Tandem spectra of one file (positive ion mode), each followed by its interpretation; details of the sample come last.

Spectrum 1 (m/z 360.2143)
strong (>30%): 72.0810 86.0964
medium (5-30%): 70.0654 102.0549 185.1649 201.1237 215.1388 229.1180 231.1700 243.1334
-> C16H30N3O6+; most likely C16H29N3O6 as [M+H]+. No structure assigned. (p = 1.00). Observed at 2.0 min.
Chance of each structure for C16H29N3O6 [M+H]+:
  Val-Glu-Ile, CCC(C)C(NC(=O)C(CCC(=O)O)NC(=O)C(N)C(C)C)C(=O)O, p=7%
  Glu-Val-Ile, CCC(C)C(NC(=O)C(NC(=O)C(N)CCC(=O)O)C(C)C)C(=O)O, p=3%
  other, p=90%
Peaks:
  70.0654 = C4H8N+
  72.0810 = C4H10N+
  86.0964 = C5H12N+
  102.0549 = C4H8NO2+
  185.1649 = C10H21N2O+ (loss of C6H9NO5)
  201.1237 = C9H17N2O3+ (loss of C7H13NO3)
  215.1388 = C10H19N2O3+ (loss of C6H11NO3)
  229.1180 = C10H17N2O4+ (loss of C6H13NO2)
  231.1700 = C11H23N2O3+ (loss of C5H7NO3)
  243.1334 = C11H19N2O4+ (loss of C5H11NO2)

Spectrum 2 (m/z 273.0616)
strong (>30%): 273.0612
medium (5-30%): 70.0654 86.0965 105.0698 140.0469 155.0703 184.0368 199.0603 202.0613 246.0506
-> Best ion formula, uncertain: C12H9N4O4+. A better scan would help confirm this. Observed at 2.0 min.

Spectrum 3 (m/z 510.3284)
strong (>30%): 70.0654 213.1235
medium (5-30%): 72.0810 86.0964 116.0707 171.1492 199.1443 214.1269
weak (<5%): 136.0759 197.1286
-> [M+H]+ of C25H43N5O6; a weak lead is CC(C)C(N)C(=O)NC(C(=O)NC(C(=O)N1CCCC1C(=O)N1CCCC1C(=O)O)C(C)C)C(C)C or something close to it. (p = 0.66). Observed at 2.0 min.
Chance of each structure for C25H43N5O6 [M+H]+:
  CC(C)C(N)C(=O)NC(C(=O)NC(C(=O)N1CCCC1C(=O)N1CCCC1C(=O)O)C(C)C)C(C)C, p=66%
  other, p=34%
Peaks:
  70.0654 = C4H8N+
  72.0810 = C4H10N+
  86.0964 = C5H12N+
  116.0707 = C5H10NO2+
  136.0759 = C8H10NO+
  171.1492 = C9H19N2O+
  197.1286 = C10H17N2O2+
  199.1443 = C10H19N2O2+
  213.1235 = C10H17N2O3+

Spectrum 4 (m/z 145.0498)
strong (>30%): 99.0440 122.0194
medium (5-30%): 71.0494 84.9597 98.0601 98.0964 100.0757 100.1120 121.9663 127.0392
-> Composition C6H9O4+; not identified further. Much of the strong signal is not assigned to this ion. Observed at 2.0 min.

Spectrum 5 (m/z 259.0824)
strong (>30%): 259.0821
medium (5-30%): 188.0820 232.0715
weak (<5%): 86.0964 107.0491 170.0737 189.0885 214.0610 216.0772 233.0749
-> C12H11N4O3+; most likely C12H10N4O3 as [M+H]+. No structure assigned. (p = 0.85). Observed at 2.0 min.
Chance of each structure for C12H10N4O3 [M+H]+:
  11-hydroxylumichrome, Cc1cc2nc3[nH]c(=O)[nH]c(=O)c3nc2cc1CO, p=17%
  8-methoxy-7-methyl-1H-benzo[g]pteridine-2,4-dione, COc1cc2nc3[nH]c(=O)[nH]c(=O)c3nc2cc1C, p=4%
  8-(hydroxymethyl)-7-methyl-1H-benzo[g]pteridine-2,4-dione, Cc1cc2nc3c(=O)[nH]c(=O)nc-3[nH]c2cc1CO (in silico), p=3%
  other, p=76%
Peaks:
  107.0491 = C7H7O+ (loss of C5H4N4O2)
  188.0820 = C10H10N3O+ (loss of C2HNO2)
  189.0885 = C10H11N3O+•
  214.0610 = C11H8N3O2+ (loss of CH3NO)
  216.0772 = C11H10N3O2+ (loss of HNCO)
  232.0715 = C11H10N3O3+ (loss of HCN)
  259.0821 = C12H11N4O3+ precursor

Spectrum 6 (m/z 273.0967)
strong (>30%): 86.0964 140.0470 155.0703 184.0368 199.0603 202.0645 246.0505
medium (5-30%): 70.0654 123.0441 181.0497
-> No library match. No formula scored well. Small ions: 86.0964 C5H12N+, 70.0654 C4H8N+. Observed at 2.0 min.

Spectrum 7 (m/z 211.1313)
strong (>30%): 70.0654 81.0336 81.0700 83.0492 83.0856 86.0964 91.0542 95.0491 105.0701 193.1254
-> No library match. No formula scored well. Small ions: 105.0701 C8H9+, 91.0542 C7H7+, 86.0964 C5H12N+, 83.0856 C6H11+, 81.0700 C6H9+. Observed at 2.0 min.

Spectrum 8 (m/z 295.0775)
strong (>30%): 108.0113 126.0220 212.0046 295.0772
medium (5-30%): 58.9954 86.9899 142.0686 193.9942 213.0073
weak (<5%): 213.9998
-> Composition C12H16NaO7+; not identified further. Another ion of the same compound would help confirm this. Much of the strong signal is not assigned to this ion. Observed at 2.0 min.

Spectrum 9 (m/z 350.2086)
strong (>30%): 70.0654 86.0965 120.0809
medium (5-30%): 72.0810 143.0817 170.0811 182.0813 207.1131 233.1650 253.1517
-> C18H28N3O4+; most likely C18H27N3O4 as [M+H]+. No structure assigned. (p = 0.99). Observed at 2.0 min.
Chance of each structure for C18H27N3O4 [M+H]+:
  Leu-Ala-Phe, CC(C)CC(N)C(=O)NC(C)C(=O)NC(Cc1ccccc1)C(=O)O, p=10%
  Ile-Ala-Phe, CCC(C)C(N)C(=O)NC(C)C(=O)NC(Cc1ccccc1)C(=O)O, p=3%
  other, p=87%
Peaks:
  70.0654 = C4H8N+
  72.0810 = C4H10N+
  86.0965 = C5H12N+
  120.0809 = C8H10N+
  143.0817 = C6H11N2O2+
  170.0811 = C8H12NO3+ (loss of C10H16N2O)
  182.0813 = C9H12NO3+ (loss of C9H16N2O)
  207.1131 = C11H15N2O2+ (loss of C7H13NO2)
  233.1650 = C14H21N2O+ (loss of C4H7NO3)

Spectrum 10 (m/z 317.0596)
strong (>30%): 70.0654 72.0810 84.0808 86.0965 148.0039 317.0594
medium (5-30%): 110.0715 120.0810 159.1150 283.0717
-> C10H18N2NaO4S2+; most likely C10H18N2O4S2 as [M+Na]+. No structure assigned. Another ion of the same compound would help confirm this. (p = 0.71). Observed at 2.0 min.
Peaks:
  70.0654 = C4H8N+
  72.0810 = C4H10N+
  84.0808 = C5H10N+
  86.0965 = C5H12N+
  120.0810 = C8H10N+ (loss of C2H8NNaO4S2)
  283.0717 = C10H16N2NaO4S+ (loss of H2S)
  317.0594 = C10H18N2NaO4S2+ precursor

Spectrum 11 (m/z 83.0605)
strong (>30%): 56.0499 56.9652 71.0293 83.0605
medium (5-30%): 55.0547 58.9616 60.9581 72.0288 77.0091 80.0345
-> Composition C4H7N2+; not identified further. A better scan would help confirm this. Much of the strong signal is not assigned to this ion. Observed at 2.1 min.

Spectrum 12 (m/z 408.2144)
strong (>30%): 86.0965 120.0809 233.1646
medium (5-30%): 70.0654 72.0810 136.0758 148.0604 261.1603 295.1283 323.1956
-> [M+H]+ of C20H29N3O6; a weak lead is Leu-Glu-Phe, CC(C)CC(N)C(=O)NC(CCC(=O)O)C(=O)NC(Cc1ccccc1)C(=O)O or something close to it. (p = 0.52). Observed at 2.1 min.
Peaks:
  70.0654 = C4H8N+
  72.0810 = C4H10N+
  86.0965 = C5H12N+
  120.0809 = C8H10N+
  136.0758 = C8H10NO+
  148.0604 = C5H10NO4+
  233.1646 = C14H21N2O+ (loss of C6H9NO5)
  261.1603 = C15H21N2O2+ (loss of C5H9NO4)
  295.1283 = C14H19N2O5+ (loss of C6H11NO)
  323.1956 = C17H27N2O4+ (loss of C3H3NO2)

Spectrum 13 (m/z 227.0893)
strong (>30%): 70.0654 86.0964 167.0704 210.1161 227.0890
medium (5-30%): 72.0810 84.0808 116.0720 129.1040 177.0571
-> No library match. No formula scored well. Small ions: 84.0808 C5H10N+, 72.0810 C4H10N+, 70.0654 C4H8N+. Observed at 2.1 min.

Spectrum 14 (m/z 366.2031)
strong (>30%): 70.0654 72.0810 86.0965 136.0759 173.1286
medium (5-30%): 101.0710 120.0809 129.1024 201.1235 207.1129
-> [M+H]+ of C18H27N3O5; a weak lead is Thr-Val-Phe, CC(C)C(NC(=O)C(N)C(C)O)C(=O)NC(Cc1ccccc1)C(=O)O or something close to it. Likely class: Polypeptides. (p = 0.58). Observed at 2.1 min.
Chance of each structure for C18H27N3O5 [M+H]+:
  Thr-Val-Phe, CC(C)C(NC(=O)C(N)C(C)O)C(=O)NC(Cc1ccccc1)C(=O)O, p=58%
  Val-Thr-Phe, CC(C)C(N)C(=O)NC(C(=O)NC(Cc1ccccc1)C(=O)O)C(C)O, p=3%
  other, p=39%
Peaks:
  70.0654 = C4H8N+
  72.0810 = C4H10N+
  86.0965 = C5H12N+
  101.0710 = C4H9N2O+
  120.0809 = C8H10N+
  129.1024 = C6H13N2O+
  136.0759 = C8H10NO+
  173.1286 = C8H17N2O2+ (loss of C10H11NO3)
  201.1235 = C9H17N2O3+ (loss of C9H11NO2)
  207.1129 = C11H15N2O2+ (loss of C7H13NO3)

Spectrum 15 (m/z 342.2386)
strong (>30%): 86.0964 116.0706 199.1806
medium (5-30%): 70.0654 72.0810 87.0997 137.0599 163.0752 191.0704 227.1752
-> [M+H]+ of C17H31N3O4; a weak lead is Ile-Ile-Pro, CCC(C)C(N)C(=O)NC(C(=O)N1CCCC1C(=O)O)C(C)CC or something close to it. (p = 0.52). Observed at 2.1 min.
Chance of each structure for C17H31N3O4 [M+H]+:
  Ile-Ile-Pro, CCC(C)C(N)C(=O)NC(C(=O)N1CCCC1C(=O)O)C(C)CC, p=25%
  Ile-Leu-Pro, CCC(C)C(N)C(=O)NC(CC(C)C)C(=O)N1CCCC1C(=O)O, p=8%
  Leu-Ile-Pro, CCC(C)C(NC(=O)C(N)CC(C)C)C(=O)N1CCCC1C(=O)O, p=5%
  Leu-Leu-Pro, CC(C)CC(N)C(=O)NC(CC(C)C)C(=O)N1CCCC1C(=O)O, p=5%
  other, p=57%
Peaks:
  70.0654 = C4H8N+
  72.0810 = C4H10N+
  86.0964 = C5H12N+
  116.0706 = C5H10NO2+
  137.0599 = C8H9O2+
  163.0752 = C10H11O2+ (loss of C7H21N3O2)
  199.1806 = C11H23N2O+ (loss of C6H9NO3)
  227.1752 = C12H23N2O2+ (loss of C5H9NO2)

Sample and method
Sample origin: Mus musculus
Acquired on: Q-Exactive
Study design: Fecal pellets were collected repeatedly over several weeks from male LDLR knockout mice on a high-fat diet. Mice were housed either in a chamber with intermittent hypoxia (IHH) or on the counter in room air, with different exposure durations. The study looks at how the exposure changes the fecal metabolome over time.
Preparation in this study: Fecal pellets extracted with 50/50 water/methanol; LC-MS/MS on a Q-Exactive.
Time: collection 16
Dose: 8 weeks
Cage: 2
Treatment: intermittent hypoxia (IHH)
Latitude and longitude as deposited: 32.84 N, 117.26 W
Medium: high-fat diet
Extract: 50/50 water/methanol
Genotype: LDLR knockout
Material: feces
Setting: In chamber
Project: Mouse Fecal Metabolites
Tags: Mouse, Fecal, Feces
